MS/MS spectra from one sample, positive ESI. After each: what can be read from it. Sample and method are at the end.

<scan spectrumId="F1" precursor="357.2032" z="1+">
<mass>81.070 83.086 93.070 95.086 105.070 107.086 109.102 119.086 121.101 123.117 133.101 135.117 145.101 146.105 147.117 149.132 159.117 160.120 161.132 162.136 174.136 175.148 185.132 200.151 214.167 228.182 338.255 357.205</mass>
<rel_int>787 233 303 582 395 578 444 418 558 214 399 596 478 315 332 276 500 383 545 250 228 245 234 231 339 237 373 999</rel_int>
<assignment>"C6H9+" "C6H11+" "C7H9+" "C7H11+" "C8H9+" "C8H11+" "C8H13+" "C9H11+" "C9H13+" "C9H15+" "C10H13+" "C10H15+" "C11H13+" "" "C11H15+" "C11H17+" "C12H15+" "" "C12H17+" "" "" "C13H19+" "C14H17+" "" "" "" "" "precursor"</assignment>
</scan>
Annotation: Ion C20H30NaO4+, likely [M+Na]+ of C20H30O4; structure open. Retention 4.9 min.

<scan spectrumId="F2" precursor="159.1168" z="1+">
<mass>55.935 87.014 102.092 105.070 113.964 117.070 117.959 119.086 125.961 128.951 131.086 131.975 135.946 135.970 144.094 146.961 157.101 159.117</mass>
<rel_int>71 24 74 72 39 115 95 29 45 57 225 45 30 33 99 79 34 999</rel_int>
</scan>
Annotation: Best ion formula, uncertain: C12H15+. Retention 4.9 min.

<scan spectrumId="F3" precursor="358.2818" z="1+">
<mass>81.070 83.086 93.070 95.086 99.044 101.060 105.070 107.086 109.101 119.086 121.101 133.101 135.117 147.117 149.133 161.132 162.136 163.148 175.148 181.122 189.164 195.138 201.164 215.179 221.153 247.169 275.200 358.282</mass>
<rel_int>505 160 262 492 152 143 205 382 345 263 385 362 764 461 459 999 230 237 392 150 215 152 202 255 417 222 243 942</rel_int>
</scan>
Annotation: Best ion formula, uncertain: C24H37O2+. The selected precursor is its M+1 isotope peak. Retention 5.0 min.

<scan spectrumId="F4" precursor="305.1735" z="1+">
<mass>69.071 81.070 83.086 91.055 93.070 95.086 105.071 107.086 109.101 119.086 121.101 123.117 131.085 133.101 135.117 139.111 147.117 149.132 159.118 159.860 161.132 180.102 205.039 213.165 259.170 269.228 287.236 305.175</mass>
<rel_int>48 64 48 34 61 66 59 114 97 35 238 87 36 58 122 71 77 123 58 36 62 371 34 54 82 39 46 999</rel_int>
<assignment>"C5H9+" "C6H9+" "C6H11+" "C7H7+" "C7H9+" "C7H11+" "C8H9+" "C8H11+" "C8H13+" "C9H11+" "C9H13+" "C9H15+" "C10H11+" "C10H13+" "C10H15+" "" "C11H15+" "C11H17+" "C12H15+" "" "C12H17+" "" "" "C16H21+ (loss of C2H4O4)" "C17H23O2+ (loss of CH2O2)" "" "" "precursor"</assignment>
</scan>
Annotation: Best ion formula, uncertain: C18H25O4+. Retention 5.0 min.

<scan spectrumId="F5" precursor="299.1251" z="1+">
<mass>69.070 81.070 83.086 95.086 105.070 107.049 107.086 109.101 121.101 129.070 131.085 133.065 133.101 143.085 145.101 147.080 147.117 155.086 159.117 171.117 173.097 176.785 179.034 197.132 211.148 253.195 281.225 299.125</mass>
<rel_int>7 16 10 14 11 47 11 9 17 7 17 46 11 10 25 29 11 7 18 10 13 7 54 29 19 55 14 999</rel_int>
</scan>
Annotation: Fragments with one fitting formula: 171.117 C13H15+, 159.117 C12H15+, 155.086 C12H11+, 147.117 C11H15+, 145.101 C11H13+, 133.101 C10H13+, 131.085 C10H11+, 129.070 C10H9+, 121.101 C9H13+, 109.101 C8H13+, 107.086 C8H11+, 107.049 C7H7O+, 105.070 C8H9+, 95.086 C7H11+, 83.086 C6H11+, 81.070 C6H9+, 69.070 C5H9+. Retention 5.0 min.

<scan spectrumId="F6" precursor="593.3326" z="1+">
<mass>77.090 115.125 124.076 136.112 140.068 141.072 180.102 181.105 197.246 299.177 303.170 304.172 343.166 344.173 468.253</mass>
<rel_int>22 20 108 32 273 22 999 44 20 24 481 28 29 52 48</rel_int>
<assignment>"" "" "C7H10NO+" "" "" "" "C10H14NO2+" "" "" "" "C17H23N2O3+" "" "" "" "C31H34NO3+"</assignment>
</scan>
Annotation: Tentatively Urobilinogen, CCC1=C(C)C(Cc2[nH]c(Cc3[nH]c(CC4NC(=O)C(C)=C4CC)c(C)c3CCC(=O)O)c(CCC(=O)O)c2C)NC1=O (C33H44N4O6, [M+H]+). Class: Tetrapyrroles and derivatives. Retention 5.1 min.
Ranked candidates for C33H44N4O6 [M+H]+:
- Urobilinogen, CCC1=C(C)C(Cc2[nH]c(Cc3[nH]c(CC4NC(=O)C(C)=C4CC)c(C)c3CCC(=O)O)c(CCC(=O)O)c2C)NC1=O: 0.68
- CCC1=C(C)C(Cc2[nH]c(Cc3[nH]c(CC4NC(=O)C(CC)=C4C)c(C)c3CCC(=O)O)c(CCC(=O)O)c2C)NC1=O: 0.06
- not listed: 0.26

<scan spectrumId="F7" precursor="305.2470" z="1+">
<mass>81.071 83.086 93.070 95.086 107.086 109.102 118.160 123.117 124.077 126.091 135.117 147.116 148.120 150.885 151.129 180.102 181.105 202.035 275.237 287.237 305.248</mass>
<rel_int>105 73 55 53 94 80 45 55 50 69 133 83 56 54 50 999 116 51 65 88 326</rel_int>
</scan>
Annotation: Ion formula C20H33O2+; adduct and structure open. Some main peaks are unassigned, so the spectrum may be mixed. Retention 5.1 min.

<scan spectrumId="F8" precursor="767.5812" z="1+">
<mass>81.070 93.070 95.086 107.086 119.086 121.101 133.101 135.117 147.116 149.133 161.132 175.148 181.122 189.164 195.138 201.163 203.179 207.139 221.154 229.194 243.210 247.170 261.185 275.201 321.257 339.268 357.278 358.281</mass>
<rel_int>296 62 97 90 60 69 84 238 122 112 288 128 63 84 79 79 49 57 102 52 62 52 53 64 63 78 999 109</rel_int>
<assignment>"C6H9+" "C7H9+" "C7H11+" "C8H11+" "C9H11+" "C9H13+" "C10H13+" "C10H15+" "C11H15+" "C11H17+" "C12H17+" "C13H19+" "C11H17O2+" "C14H21+" "C12H19O2+" "C15H21+" "C15H23+" "" "C14H21O2+" "" "C18H27+" "C16H23O2+" "C17H25O2+" "C18H27O2+" "" "C24H35O+" "C24H37O2+" ""</assignment>
</scan>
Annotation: [M+H]+ of C48H78O7; a weak lead is CC(CCC(=O)OC1CCC2(C)C(CCC3C2CC(O)C2(C)C(C(C)CCC(=O)O)CCC32)C1)C1CCC2C3CCC4CC(O)CCC4(C)C3CC(O)C12C or something close to it. Class: Steroids and steroid derivatives. Retention 5.1 min.

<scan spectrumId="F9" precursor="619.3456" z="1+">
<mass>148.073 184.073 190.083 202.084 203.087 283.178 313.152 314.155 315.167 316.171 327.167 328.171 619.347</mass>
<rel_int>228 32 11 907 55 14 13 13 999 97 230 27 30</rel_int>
<assignment>"C7H11NNaO+" "" "" "C10H13NNaO2+" "" "" "" "" "" "" "" "" "precursor"</assignment>
</scan>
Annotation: Likely Stercobilinogen, CCC1C(=O)NC(Cc2[nH]c(Cc3[nH]c(CC4NC(=O)C(C)C4CC)c(C)c3CCC(=O)O)c(CCC(=O)O)c2C)C1C (C33H48N4O6, [M+Na]+). Retention 5.1 min.
Ranked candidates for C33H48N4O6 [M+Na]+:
- Stercobilinogen, CCC1C(=O)NC(Cc2[nH]c(Cc3[nH]c(CC4NC(=O)C(C)C4CC)c(C)c3CCC(=O)O)c(CCC(=O)O)c2C)C1C: 0.77
- not listed: 0.23

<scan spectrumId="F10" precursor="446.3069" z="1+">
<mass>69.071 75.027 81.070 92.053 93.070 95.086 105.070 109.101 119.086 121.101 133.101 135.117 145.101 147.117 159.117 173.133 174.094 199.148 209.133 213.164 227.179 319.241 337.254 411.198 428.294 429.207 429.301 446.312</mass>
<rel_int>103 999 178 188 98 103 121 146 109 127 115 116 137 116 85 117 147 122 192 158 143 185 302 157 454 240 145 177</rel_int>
<assignment>"C5H9+" "C3H7S+" "C6H9+" "C3H10NS+" "C7H9+" "C7H11+" "C8H9+" "C8H13+" "C9H11+" "C9H13+" "C10H13+" "C10H15+" "C11H13+" "C11H15+" "C12H15+" "C13H17+" "C8H16NOS+" "C15H19+" "C16H17+" "C16H21+" "" "C24H31+" "C24H33O+" "" "" "" "" "precursor"</assignment>
</scan>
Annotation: Tentatively CSCCNC(=O)CCC(C)C1CCC2C3C(O)CC4CC(O)CCC4(C)C3CC(O)C12C (C27H47NO4S, [M+H-2H2O]+). Retention 5.2 min.
Ranked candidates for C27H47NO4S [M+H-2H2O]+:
- CSCCNC(=O)CCC(C)C1CCC2C3C(O)CC4CC(O)CCC4(C)C3CC(O)C12C: 0.65
- not listed: 0.35

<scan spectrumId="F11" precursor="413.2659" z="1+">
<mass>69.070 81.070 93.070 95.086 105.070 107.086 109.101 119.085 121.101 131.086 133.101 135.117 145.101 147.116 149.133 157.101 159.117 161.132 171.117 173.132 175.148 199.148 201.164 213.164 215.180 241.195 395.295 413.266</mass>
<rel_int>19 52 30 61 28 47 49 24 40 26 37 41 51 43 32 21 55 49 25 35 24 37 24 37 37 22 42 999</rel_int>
<assignment>"C5H9+" "C6H9+" "C7H9+" "C7H11+" "C8H9+" "C8H11+" "C8H13+" "C9H11+" "C9H13+" "C10H11+" "C10H13+" "C10H15+" "C11H13+" "C11H15+" "C11H17+" "C12H13+" "C12H15+" "C12H17+" "C13H15+" "C13H17+" "C13H19+" "C15H19+" "C15H21+" "C16H21+" "C16H23+" "C18H25+" "" "precursor"</assignment>
</scan>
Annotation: Ion C24H38NaO4+, likely [M+Na]+ of C24H38O4; structure open. Retention 5.2 min.

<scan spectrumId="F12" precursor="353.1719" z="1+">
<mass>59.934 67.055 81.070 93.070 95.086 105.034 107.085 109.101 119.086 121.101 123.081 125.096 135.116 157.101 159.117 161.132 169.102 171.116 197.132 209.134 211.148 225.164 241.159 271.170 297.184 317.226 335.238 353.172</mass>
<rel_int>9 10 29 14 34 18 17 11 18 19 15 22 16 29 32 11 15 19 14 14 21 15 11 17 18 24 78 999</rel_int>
<assignment>"" "C5H7+" "C6H9+" "C7H9+" "C7H11+" "C7H5O+" "C8H11+" "C8H13+" "C9H11+" "C9H13+" "C8H11O+" "C8H13O+" "C10H15+" "C12H13+" "C12H15+" "" "C13H13+" "C13H15+" "" "C16H17+" "C16H19+" "C17H21+" "C17H21O+" "C18H23O2+ (loss of C2H3NaO2)" "C18H26NaO2+ (loss of C2O2)" "" "" "precursor"</assignment>
</scan>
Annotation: Best ion formula, uncertain: C20H26NaO4+. A better scan would help confirm this. Retention 5.2 min.

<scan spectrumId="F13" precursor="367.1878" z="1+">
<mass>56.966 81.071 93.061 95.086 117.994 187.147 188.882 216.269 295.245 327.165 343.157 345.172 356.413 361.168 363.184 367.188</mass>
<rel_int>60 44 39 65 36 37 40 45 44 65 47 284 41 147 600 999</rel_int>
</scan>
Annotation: Best ion formula, uncertain: C21H28NaO4+. A better scan would help confirm this. Some main peaks are unassigned, so the spectrum may be mixed. Retention 5.2 min.

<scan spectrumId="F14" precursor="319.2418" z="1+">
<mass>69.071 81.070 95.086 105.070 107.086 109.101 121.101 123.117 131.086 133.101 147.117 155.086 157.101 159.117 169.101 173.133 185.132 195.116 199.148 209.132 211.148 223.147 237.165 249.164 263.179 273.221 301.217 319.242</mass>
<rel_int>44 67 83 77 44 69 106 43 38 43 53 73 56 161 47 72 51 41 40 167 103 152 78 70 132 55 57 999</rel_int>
<assignment>"C5H9+" "C6H9+" "C7H11+" "C8H9+" "C8H11+" "C8H13+" "C9H13+" "C9H15+" "C10H11+" "C10H13+" "C11H15+" "C12H11+" "C12H13+" "C12H15+" "C13H13+" "C13H17+" "C14H17+" "C15H15+" "C15H19+" "C16H17+" "C16H19+" "" "C18H21+ (loss of C6H10)" "C19H21+ (loss of C5H10)" "C20H23+ (loss of C4H8)" "" "" "precursor"</assignment>
</scan>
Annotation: Best ion formula, uncertain: C24H31+. Retention 5.3 min.

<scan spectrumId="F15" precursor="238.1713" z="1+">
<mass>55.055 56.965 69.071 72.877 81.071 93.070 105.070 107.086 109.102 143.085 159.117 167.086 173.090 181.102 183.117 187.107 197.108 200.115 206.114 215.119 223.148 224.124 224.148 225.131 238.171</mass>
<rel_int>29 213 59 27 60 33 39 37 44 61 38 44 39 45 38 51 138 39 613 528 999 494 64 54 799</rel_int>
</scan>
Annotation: Unassigned. Retention 5.3 min.

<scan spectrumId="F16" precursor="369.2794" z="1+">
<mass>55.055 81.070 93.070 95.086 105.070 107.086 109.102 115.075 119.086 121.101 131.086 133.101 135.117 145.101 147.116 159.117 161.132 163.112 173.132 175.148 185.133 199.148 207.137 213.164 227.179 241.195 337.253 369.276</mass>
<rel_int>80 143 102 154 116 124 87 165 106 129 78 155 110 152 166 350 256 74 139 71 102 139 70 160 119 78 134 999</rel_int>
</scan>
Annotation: Fragments with one fitting formula: 173.132 C13H17+, 163.112 C11H15O+, 161.132 C12H17+, 159.117 C12H15+, 145.101 C11H13+, 135.117 C10H15+, 133.101 C10H13+, 131.086 C10H11+, 121.101 C9H13+, 119.086 C9H11+, 115.075 C6H11O2+, 109.102 C8H13+, 107.086 C8H11+, 105.070 C8H9+, 95.086 C7H11+, 93.070 C7H9+, 81.070 C6H9+. Retention 5.3 min.

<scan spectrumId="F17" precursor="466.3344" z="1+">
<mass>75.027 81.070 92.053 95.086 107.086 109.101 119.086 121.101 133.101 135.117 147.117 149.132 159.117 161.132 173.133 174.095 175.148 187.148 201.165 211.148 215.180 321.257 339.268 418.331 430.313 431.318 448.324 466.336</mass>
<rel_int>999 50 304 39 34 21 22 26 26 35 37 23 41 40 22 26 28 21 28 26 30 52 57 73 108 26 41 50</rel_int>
<assignment>"C3H7S+" "C6H9+" "C3H10NS+" "" "" "" "" "" "" "" "" "" "C12H15+" "C12H17+" "" "" "" "" "" "" "" "" "C24H35O+" "C26H44NO3+ (loss of CH4S)" "C27H44NOS+ (loss of 2 H2O)" "" "C27H46NO2S+ (loss of H2O)" "precursor"</assignment>
</scan>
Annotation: [M+H]+ of C27H47NO3S; a weak lead is CSCCNC(=O)CCC(C)C1CCC2C3CCC4CC(O)CCC4(C)C3CC(O)C12C or something close to it. Class: Steroids and steroid derivatives. Retention 5.3 min.
Ranked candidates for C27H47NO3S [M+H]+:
- CSCCNC(=O)CCC(C)C1CCC2C3CCC4CC(O)CCC4(C)C3CC(O)C12C: 0.31
- CSCCNC(=O)CCC(C)C1CCC2C3C(O)CC4CC(O)CCC4(C)C3CCC12C: 0.19
- not listed: 0.50

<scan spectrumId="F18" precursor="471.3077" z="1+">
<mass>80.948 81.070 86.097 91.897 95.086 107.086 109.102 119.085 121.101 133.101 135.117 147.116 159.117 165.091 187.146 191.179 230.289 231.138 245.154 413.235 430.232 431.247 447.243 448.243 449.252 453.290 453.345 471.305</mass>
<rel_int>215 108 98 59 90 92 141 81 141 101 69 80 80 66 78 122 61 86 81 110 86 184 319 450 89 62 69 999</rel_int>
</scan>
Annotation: Fragments with one fitting formula: 159.117 C12H15+, 135.117 C10H15+, 133.101 C10H13+, 121.101 C9H13+, 119.085 C9H11+, 109.102 C8H13+, 107.086 C8H11+, 95.086 C7H11+, 86.097 C5H12N+, 81.070 C6H9+. Retention 5.3 min.

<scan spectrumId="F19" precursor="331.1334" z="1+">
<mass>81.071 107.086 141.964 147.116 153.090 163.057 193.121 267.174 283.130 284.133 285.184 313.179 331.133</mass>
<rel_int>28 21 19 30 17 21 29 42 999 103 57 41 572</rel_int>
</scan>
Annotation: Precursor loses CH4S to 283.130. Retention 5.3 min.

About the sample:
Species: Rattus norvegicus
Acquired on: Q Exactive
Preparation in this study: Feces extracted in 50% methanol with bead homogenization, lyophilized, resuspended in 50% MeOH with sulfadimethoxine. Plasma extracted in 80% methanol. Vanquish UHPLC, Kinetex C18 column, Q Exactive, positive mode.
Strain: Sprague Dawley
Extract: methanol-water methanol-water (1:1)
Material: feces
Time: time point 2
Treatment: control diet
Method: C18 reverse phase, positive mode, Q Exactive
Latitude and longitude as deposited: 42.06 N, 87.67 W
Project: ONR Primary - Stool and Plasma
Accession: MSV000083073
